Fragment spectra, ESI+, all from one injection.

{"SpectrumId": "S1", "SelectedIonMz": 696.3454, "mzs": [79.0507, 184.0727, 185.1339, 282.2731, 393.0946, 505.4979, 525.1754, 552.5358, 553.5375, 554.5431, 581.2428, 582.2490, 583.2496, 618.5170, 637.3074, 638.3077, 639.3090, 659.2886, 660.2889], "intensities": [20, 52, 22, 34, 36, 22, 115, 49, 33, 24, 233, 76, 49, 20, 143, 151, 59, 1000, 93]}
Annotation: No confident match or formula. RT = 521 s

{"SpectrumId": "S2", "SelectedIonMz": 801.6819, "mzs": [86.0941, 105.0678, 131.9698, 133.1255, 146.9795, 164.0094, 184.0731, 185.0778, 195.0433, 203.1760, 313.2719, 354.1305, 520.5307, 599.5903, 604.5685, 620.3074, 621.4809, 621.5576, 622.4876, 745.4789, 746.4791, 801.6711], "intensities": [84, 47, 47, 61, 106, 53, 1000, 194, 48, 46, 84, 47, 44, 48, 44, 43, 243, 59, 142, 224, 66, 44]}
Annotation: C46H94N2O6P+; most likely C46H93N2O6P as [M+H]+. No structure assigned. Likely class: Sphingolipids. Estimated probability 0.74. RT = 557 s.
Peak assignments: 164.0094 = C4H7NO4P+ | 203.1760 = C10H23N2O2+ | 313.2719 = C19H37O3+

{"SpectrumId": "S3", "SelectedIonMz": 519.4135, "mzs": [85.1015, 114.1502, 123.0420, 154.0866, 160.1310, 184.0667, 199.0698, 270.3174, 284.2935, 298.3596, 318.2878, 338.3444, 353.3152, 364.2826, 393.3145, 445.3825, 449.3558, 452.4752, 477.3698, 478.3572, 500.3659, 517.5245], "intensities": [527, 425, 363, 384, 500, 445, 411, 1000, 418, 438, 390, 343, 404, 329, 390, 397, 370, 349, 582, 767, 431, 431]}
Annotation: Small ions: 154.0866 C8H12NO2+, 85.1015 C6H13+. RT = 600 s

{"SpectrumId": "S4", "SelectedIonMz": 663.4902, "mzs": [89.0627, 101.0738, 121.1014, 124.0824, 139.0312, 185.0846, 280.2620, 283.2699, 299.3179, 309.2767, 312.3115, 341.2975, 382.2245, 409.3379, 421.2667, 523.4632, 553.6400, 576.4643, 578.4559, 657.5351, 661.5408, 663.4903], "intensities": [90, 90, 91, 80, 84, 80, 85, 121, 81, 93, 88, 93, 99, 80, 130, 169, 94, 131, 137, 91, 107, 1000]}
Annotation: Ion formula probably C36H68N2NaO7+. This spectrum alone may not be enough to confirm it. RT = 670 s

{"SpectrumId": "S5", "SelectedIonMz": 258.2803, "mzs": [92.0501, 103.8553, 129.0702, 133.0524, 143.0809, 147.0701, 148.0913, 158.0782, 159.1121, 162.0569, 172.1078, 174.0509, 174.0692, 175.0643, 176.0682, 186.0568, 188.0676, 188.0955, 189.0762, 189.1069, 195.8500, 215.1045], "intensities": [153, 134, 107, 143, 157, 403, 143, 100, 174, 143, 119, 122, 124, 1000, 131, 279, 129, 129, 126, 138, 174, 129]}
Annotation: No annotation. RT = 701 s

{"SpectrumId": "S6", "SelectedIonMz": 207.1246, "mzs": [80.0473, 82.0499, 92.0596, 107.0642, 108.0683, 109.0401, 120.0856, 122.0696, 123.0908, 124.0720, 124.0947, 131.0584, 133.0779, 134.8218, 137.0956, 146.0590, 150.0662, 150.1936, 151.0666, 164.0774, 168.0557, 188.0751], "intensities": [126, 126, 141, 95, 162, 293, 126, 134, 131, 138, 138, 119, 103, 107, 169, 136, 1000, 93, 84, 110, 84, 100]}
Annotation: Formula candidates: C10H15N4O+ (score 0.09, explains 44%). RT = 753 s

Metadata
Source given for the study: Homo sapiens
MS platform: maXis
Preparation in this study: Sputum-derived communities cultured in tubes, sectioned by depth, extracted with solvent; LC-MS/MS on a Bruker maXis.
Run details: material: sputum culture section
Dataset: 3D WinCF Tubes
